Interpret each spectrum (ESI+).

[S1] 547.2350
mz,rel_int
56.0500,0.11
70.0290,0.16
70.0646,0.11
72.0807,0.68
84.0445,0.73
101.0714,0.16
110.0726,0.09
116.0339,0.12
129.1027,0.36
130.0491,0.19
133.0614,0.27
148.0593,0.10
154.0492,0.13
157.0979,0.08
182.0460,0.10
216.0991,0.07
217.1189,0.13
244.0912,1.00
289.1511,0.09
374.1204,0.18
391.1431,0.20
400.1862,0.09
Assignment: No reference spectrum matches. No confident formula. By mass alone: 129.1027 C6H13N2O+, 116.0339 C4H6NO3+, 101.0714 C4H9N2O+, 84.0445 C4H6NO+, 72.0807 C4H10N+, 70.0646 C4H8N+, 70.0290 C3H4NO+, 56.0500 C3H6N+. Commonly read as 84.0445 (glutamate or glutamine fragment), though other structures fit. RT = 3.3 min

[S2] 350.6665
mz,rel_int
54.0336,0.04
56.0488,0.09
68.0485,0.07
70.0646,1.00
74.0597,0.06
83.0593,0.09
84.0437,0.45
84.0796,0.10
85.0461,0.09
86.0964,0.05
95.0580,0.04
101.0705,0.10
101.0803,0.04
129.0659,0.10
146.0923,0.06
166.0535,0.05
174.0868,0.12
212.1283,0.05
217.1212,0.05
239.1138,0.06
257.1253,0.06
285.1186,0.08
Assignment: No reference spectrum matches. No confident formula. By mass alone: 146.0923 C5H12N3O2+, 129.0659 C5H9N2O2+, 101.0705 C4H9N2O+, 84.0437 C4H6NO+, 74.0597 C3H8NO+, 70.0646 C4H8N+, 56.0488 C3H6N+. Commonly read as 84.0437 (glutamate or glutamine fragment), 70.0646 (proline immonium), though other structures fit. RT = 4.0 min

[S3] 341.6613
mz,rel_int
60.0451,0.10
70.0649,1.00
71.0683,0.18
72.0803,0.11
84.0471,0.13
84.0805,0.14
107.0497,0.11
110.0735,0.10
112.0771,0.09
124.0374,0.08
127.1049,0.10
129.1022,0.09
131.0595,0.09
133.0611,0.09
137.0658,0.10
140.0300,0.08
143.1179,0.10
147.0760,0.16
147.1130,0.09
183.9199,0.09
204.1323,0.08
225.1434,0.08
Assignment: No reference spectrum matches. No confident formula. By mass alone: 129.1022 C6H13N2O+, 107.0497 C7H7O+, 84.0805 C5H10N+, 72.0803 C4H10N+, 70.0649 C4H8N+, 60.0451 C2H6NO+. Commonly read as 70.0649 (proline immonium), though other structures fit. RT = 3.9 min

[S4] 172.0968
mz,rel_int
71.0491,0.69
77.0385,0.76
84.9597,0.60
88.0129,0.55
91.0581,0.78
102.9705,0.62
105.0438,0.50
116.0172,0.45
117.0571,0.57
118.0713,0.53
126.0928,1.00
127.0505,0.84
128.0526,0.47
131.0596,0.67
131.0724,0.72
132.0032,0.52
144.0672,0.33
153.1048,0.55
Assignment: The ion is C8H14NO3+. Much of the strong signal is not assigned to this ion. RT = 3.8 min

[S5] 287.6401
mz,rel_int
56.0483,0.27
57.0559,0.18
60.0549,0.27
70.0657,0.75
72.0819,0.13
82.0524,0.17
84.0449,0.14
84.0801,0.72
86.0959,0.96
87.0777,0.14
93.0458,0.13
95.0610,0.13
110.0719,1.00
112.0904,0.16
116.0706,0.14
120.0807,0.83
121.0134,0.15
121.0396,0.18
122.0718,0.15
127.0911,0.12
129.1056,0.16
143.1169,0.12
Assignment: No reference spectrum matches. No confident formula. By mass alone: 86.0959 C5H12N+, 84.0801 C5H10N+, 84.0449 C4H6NO+, 70.0657 C4H8N+. Commonly read as 86.0959 (leucine or isoleucine immonium), 84.0801 (lysine or pipecolate immonium), 70.0657 (proline immonium), though other structures fit. RT = 4.8 min

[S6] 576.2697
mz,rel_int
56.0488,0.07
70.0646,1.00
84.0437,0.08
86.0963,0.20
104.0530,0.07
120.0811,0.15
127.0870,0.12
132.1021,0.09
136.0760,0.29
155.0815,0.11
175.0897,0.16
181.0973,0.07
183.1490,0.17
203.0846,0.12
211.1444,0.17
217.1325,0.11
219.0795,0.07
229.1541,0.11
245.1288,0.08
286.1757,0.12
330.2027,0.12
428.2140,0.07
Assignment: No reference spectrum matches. No confident formula. By mass alone: 155.0815 C7H11N2O2+, 136.0760 C8H10NO+, 132.1021 C6H14NO2+, 127.0870 C6H11N2O+, 120.0811 C8H10N+, 86.0963 C5H12N+, 84.0437 C4H6NO+, 70.0646 C4H8N+, 56.0488 C3H6N+. Commonly read as 136.0760 (tyrosine immonium), 120.0811 (phenylalanine immonium), 86.0963 (leucine or isoleucine immonium), though other structures fit. RT = 7.5 min

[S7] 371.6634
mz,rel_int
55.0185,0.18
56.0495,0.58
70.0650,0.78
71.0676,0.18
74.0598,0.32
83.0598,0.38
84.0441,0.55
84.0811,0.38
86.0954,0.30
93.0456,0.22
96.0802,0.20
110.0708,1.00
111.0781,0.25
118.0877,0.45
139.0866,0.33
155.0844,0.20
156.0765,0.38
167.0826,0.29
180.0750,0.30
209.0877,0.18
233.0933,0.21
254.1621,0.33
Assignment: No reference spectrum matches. No confident formula. By mass alone: 156.0765 C6H10N3O2+, 139.0866 C7H11N2O+, 110.0708 C5H8N3+, 96.0802 C6H10N+, 84.0811 C5H10N+, 84.0441 C4H6NO+, 83.0598 C4H7N2+, 74.0598 C3H8NO+, 70.0650 C4H8N+, 56.0495 C3H6N+, 55.0185 C3H3O+. Commonly read as 110.0708 (histidine immonium), 84.0811 (lysine or pipecolate immonium), 84.0441 (glutamate or glutamine fragment), though other structures fit. RT = 4.4 min

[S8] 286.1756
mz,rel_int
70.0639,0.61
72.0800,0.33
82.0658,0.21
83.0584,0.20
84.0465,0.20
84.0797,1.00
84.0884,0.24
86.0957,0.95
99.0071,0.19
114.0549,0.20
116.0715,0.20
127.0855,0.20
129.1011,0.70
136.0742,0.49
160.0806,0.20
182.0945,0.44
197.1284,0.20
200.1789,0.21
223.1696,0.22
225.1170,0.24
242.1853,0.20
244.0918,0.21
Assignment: Best ion formula, uncertain: C13H24N3O4+. This spectrum alone may not be enough to confirm it. RT = 7.8 min

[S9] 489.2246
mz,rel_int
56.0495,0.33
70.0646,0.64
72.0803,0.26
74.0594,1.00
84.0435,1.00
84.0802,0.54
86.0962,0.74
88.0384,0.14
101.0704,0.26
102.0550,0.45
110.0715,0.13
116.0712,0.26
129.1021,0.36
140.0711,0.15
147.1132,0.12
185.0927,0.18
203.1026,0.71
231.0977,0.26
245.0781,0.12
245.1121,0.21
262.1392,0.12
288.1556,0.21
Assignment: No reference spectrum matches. No confident formula. By mass alone: 147.1132 C6H15N2O2+, 140.0711 C7H10NO2+, 116.0712 C5H10NO2+, 110.0715 C5H8N3+, 102.0550 C4H8NO2+, 101.0704 C4H9N2O+, 86.0962 C5H12N+, 84.0802 C5H10N+, 74.0594 C3H8NO+, 72.0803 C4H10N+, 70.0646 C4H8N+, 56.0495 C3H6N+. Commonly read as 86.0962 (leucine or isoleucine immonium), 84.0802 (lysine or pipecolate immonium), 70.0646 (proline immonium), though other structures fit. RT = 6.0 min

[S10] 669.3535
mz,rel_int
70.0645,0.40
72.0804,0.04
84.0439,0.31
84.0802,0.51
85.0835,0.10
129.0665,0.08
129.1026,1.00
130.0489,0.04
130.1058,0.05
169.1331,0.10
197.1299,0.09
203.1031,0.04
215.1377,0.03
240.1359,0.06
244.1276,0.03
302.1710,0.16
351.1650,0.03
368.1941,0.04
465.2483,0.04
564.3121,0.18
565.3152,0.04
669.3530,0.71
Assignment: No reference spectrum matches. No confident formula. By mass alone: 129.1026 C6H13N2O+, 84.0802 C5H10N+, 84.0439 C4H6NO+, 70.0645 C4H8N+. Commonly read as 84.0802 (lysine or pipecolate immonium), 84.0439 (glutamate or glutamine fragment), 70.0645 (proline immonium), though other structures fit. RT = 5.8 min

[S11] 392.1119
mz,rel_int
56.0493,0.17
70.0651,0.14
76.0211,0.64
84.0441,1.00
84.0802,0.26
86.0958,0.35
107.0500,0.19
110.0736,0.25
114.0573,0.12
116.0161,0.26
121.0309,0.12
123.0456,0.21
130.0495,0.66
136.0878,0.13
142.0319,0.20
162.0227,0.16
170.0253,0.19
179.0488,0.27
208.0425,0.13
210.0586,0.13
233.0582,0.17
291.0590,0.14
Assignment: Best ion formula, uncertain: C14H22N3O8S+. Confidence 0.60. RT = 4.5 min.
Peak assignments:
m/z 233.0582 C8H13N2O4S+
m/z 210.0586 C10H12NO2S+
m/z 208.0425 C10H10NO2S+
m/z 162.0227 C5H8NO3S+
m/z 142.0319 C6H8NOS+
m/z 136.0878 C7H10N3+
m/z 130.0495 C5H8NO3+
m/z 116.0161 C4H6NOS+
m/z 107.0500 C7H7O+
m/z 86.0958 C5H12N+
m/z 84.0802 C5H10N+
m/z 84.0441 C4H6NO+
m/z 76.0211 C2H6NS+
m/z 70.0651 C4H8N+
m/z 56.0493 C3H6N+

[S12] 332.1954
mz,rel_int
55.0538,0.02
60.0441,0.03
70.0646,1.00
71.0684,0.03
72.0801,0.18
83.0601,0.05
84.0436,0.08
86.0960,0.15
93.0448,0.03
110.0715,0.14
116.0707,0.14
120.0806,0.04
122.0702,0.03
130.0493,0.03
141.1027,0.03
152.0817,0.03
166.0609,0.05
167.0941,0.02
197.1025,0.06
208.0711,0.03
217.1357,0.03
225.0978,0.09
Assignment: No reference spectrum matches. No confident formula. By mass alone: 116.0707 C5H10NO2+, 86.0960 C5H12N+, 72.0801 C4H10N+, 70.0646 C4H8N+. Commonly read as 70.0646 (proline immonium), though other structures fit. RT = 8.1 min

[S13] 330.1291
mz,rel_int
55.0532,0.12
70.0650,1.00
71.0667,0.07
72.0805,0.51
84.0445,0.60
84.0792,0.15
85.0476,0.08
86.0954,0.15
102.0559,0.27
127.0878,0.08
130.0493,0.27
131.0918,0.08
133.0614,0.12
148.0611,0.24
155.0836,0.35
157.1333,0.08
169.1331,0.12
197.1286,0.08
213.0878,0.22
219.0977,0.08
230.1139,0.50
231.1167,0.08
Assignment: Likely formula C13H19N3O7 ([M+H]+, ion C13H20N3O7+). Confidence 0.80. RT = 3.1 min.
Peak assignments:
m/z 230.1139 C9H16N3O4+
m/z 219.0977 C8H15N2O5+
m/z 213.0878 C9H13N2O4+
m/z 197.1286 C10H17N2O2+
m/z 169.1331 C9H17N2O+
m/z 157.1333 C8H17N2O+
m/z 148.0611 C5H10NO4+
m/z 133.0614 C4H9N2O3+
m/z 130.0493 C5H8NO3+
m/z 102.0559 C4H8NO2+
m/z 84.0445 C4H6NO+
m/z 72.0805 C4H10N+
m/z 70.0650 C4H8N+

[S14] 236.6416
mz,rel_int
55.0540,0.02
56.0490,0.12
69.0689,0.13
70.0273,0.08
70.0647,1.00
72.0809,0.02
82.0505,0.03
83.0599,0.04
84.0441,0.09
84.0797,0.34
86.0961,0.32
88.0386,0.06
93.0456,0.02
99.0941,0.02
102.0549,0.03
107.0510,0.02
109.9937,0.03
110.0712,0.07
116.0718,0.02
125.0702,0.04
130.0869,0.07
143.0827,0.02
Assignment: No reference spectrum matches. No confident formula. RT = 3.5 min

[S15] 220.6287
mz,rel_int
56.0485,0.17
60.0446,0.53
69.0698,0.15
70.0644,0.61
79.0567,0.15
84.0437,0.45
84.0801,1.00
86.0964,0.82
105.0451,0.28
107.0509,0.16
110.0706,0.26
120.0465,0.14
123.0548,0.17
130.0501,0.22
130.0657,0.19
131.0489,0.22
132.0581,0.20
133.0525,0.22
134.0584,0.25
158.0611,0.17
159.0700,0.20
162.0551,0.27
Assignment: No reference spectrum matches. No confident formula. RT = 3.5 min

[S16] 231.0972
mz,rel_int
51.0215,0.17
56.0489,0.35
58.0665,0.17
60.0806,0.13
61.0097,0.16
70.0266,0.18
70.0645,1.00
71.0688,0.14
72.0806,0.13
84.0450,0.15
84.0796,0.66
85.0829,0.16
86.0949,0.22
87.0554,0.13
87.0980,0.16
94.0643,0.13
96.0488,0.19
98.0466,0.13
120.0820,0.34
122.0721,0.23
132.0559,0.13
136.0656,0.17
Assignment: Best ion formula, uncertain: C9H15N2O5+. This spectrum alone may not be enough to confirm it. RT = 4.7 min

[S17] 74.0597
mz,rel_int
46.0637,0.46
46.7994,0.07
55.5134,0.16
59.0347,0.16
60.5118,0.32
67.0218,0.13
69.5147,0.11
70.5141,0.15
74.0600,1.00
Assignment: Best ion formula, uncertain: C3H8NO+. May be an in-source fragment. RT = 4.1 min

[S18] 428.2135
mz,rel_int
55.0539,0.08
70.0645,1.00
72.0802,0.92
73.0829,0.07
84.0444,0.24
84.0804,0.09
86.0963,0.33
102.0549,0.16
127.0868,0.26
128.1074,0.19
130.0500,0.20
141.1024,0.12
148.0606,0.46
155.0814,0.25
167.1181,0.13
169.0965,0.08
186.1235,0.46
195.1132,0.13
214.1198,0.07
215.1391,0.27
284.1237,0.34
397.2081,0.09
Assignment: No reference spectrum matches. Formula candidates: C18H30N5O7+ (100% of fragment height). By mass alone: 167.1181 C9H15N2O+, 141.1024 C7H13N2O+, 130.0500 C5H8NO3+, 128.1074 C7H14NO+, 127.0868 C6H11N2O+, 102.0549 C4H8NO2+, 86.0963 C5H12N+, 84.0804 C5H10N+, 84.0444 C4H6NO+, 72.0802 C4H10N+, 70.0645 C4H8N+, 55.0539 C4H7+. Commonly read as 86.0963 (leucine or isoleucine immonium), 84.0444 (glutamate or glutamine fragment), 70.0645 (proline immonium), though other structures fit. RT = 7.8 min

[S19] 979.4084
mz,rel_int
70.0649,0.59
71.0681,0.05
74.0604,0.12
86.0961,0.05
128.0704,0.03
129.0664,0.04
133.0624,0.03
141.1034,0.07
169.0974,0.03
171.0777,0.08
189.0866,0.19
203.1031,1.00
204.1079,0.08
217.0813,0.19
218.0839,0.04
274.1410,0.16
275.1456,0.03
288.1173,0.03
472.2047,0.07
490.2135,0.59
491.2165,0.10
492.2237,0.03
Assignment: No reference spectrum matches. No confident formula. By mass alone: 86.0961 C5H12N+, 74.0604 C3H8NO+, 70.0649 C4H8N+. Commonly read as 70.0649 (proline immonium), though other structures fit. RT = 3.4 min

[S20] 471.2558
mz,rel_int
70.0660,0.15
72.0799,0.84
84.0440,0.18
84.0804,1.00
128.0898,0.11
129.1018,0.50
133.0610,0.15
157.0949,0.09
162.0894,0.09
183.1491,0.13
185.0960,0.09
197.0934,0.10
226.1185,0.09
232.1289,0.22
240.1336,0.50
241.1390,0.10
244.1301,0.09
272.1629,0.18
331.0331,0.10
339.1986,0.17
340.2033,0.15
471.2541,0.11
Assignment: Best ion formula, uncertain: C20H35N6O7+. Confidence 0.82. RT = 4.5 min.
Peak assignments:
m/z 471.2541 C20H35N6O7+ (precursor)
m/z 339.1986 C11H27N6O6+
m/z 244.1301 C10H18N3O4+
m/z 240.1336 C11H18N3O3+
m/z 232.1289 C9H18N3O4+
m/z 226.1185 C10H16N3O3+
m/z 185.0960 C13H13O+
m/z 183.1491 C10H19N2O+
m/z 133.0610 C4H9N2O3+
m/z 129.1018 C6H13N2O+
m/z 84.0804 C5H10N+
m/z 84.0440 C4H6NO+
m/z 72.0799 C4H10N+
m/z 70.0660 C4H8N+

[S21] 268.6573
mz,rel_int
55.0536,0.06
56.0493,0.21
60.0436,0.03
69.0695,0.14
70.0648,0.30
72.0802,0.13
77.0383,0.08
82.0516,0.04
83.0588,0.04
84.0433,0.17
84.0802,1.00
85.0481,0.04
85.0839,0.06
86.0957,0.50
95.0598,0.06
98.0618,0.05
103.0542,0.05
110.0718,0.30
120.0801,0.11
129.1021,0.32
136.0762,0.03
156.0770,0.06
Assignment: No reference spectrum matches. No confident formula. By mass alone: 56.0493 C3H6N+, 55.0536 C4H7+. RT = 6.7 min

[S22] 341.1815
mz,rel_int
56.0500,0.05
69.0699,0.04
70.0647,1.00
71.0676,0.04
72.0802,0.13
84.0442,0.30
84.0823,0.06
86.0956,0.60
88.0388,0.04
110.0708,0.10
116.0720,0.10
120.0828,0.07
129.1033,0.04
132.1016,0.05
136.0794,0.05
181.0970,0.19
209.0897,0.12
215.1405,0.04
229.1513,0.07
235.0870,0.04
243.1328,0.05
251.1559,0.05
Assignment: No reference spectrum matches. No confident formula. By mass alone: 110.0708 C5H8N3+, 84.0442 C4H6NO+, 72.0802 C4H10N+, 70.0647 C4H8N+, 56.0500 C3H6N+. Commonly read as 84.0442 (glutamate or glutamine fragment), 70.0647 (proline immonium), though other structures fit. RT = 7.8 min

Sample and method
Organism or sample type: Pseudomonas aeruginosa
Instrument: timsTOF Pro
Preparation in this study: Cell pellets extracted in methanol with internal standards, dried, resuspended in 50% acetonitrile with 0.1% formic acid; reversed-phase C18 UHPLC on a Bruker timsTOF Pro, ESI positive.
Run details: strain: isolate ESP088; method: reversed-phase C18 LC-MS, ESI positive, timsTOF Pro; medium: LB medium; time: grown to OD600 about 2; material: bacterial cell pellet; extract: methanol
Study: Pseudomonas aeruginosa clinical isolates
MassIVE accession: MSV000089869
